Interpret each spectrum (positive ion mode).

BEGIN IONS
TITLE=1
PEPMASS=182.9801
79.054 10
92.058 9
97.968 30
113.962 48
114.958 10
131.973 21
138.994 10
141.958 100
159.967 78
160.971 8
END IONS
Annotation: Reads as inorganic or metal-containing ion. (p = 0.80). Elutes at 0.5 min.

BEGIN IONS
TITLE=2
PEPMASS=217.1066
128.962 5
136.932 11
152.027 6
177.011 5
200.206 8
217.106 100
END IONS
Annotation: Tentative composition C9H14N4NaO+. This scan alone may not settle the call. Elutes at 2.7 min.

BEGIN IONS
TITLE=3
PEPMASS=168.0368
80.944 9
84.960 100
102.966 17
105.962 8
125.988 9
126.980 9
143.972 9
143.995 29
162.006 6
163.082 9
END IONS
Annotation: Reads as inorganic or metal-containing ion. This scan alone may not settle the call. (p = 0.78). Elutes at 1.3 min.

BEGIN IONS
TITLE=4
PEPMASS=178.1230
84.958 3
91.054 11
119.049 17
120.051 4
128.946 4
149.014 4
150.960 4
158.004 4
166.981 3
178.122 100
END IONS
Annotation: Ion formula C11H16NO+; adduct and structure open. Elutes at 1.9 min.

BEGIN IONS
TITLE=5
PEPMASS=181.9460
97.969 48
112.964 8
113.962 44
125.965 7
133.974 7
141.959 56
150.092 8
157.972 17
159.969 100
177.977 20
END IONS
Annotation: Reads as inorganic or metal-containing ion. (p = 0.80). Elutes at 0.6 min.

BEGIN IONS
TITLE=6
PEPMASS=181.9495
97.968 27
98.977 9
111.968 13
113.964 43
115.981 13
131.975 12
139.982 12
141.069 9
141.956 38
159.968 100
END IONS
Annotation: Reads as inorganic or metal-containing ion. (p = 0.80). Elutes at 0.7 min.

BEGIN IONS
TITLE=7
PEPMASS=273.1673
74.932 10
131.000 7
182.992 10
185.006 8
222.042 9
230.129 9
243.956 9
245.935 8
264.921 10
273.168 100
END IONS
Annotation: Tentative composition C12H26NaO5+. This scan alone may not settle the call. Elutes at 3.0 min.

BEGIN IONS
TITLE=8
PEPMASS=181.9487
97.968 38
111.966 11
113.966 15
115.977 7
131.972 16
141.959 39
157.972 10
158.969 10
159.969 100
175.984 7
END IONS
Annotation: Reads as inorganic or metal-containing ion. (p = 0.80). Elutes at 1.1 min.

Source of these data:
Mass spectrometer: maXis
Study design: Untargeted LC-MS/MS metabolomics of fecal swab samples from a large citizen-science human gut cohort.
Sample: run type: blank
Study: AmericanGut3K dataset
